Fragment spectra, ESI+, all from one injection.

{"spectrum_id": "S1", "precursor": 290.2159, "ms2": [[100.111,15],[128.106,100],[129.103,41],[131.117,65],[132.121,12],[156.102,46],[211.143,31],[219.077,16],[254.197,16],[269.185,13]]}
Precursor loses 2 H2O to 254.197. Low-mass fragments fit 100.111 C6H14N+. Observed at 5.4 min.

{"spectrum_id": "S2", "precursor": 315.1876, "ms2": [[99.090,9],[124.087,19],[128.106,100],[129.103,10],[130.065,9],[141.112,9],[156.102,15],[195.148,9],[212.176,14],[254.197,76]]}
Low-mass fragments fit 99.090 C5H11N2+. Observed at 5.4 min.

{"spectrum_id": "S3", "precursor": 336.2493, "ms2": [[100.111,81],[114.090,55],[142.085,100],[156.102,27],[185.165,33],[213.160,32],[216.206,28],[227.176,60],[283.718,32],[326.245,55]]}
C20H34NO3+; most likely C20H33NO3 as [M+H]+. No structure assigned. Observed at 5.5 min.
Ranked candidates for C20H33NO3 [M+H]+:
- Oxeladin, CCN(CC)CCOCCOC(=O)C(CC)(CC)c1ccccc1 (0.25)
- CCCCCCCCCCCNC(Cc1ccc(O)cc1)C(=O)O (0.06)
- something else (0.69)
Annotated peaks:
- m/z 100.111 C6H14N+
- m/z 114.090 C6H12NO+
- m/z 142.085 C7H12NO2+
- m/z 156.102 C8H14NO2+
- m/z 227.176 C17H23+

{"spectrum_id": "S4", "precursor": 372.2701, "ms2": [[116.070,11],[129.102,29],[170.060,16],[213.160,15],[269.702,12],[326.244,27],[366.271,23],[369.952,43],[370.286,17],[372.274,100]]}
Low-mass fragments fit 116.070 C5H10NO2+. Observed at 5.5 min.

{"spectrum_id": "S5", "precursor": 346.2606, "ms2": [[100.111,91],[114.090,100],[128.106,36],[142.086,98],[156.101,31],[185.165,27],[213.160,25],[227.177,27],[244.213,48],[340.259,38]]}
Low-mass fragments fit 100.111 C6H14N+. Ranked ion formulas (unconfirmed): C18H36NO5+, score 0.11. Observed at 5.5 min.

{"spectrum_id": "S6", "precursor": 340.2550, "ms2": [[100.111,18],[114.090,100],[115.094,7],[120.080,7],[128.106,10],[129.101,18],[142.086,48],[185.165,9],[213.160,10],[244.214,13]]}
Low-mass fragments fit 100.111 C6H14N+. Ranked ion formulas (unconfirmed): C18H34N3O3+, score 0.11. Observed at 5.5 min.

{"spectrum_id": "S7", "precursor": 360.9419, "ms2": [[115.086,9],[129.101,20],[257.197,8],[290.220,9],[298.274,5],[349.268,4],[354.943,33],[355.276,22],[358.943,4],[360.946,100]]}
Low-mass fragments fit 115.086 C5H11N2O+. Observed at 5.6 min.

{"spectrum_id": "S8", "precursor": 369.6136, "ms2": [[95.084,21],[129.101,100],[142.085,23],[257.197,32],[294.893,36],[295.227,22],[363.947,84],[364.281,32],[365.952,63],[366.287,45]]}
Not annotated. Observed at 5.6 min.

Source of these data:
Organism: Photorhabdus or Xenorhabdus
Mass spectrometer: impact
Preparation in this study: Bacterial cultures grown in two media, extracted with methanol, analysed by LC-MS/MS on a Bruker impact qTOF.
Material: bacterial culture extract
Method: Bruker impact qTOF LC-MS/MS
Extract: methanol
Title: PhotoXeno Thai screen
Accession: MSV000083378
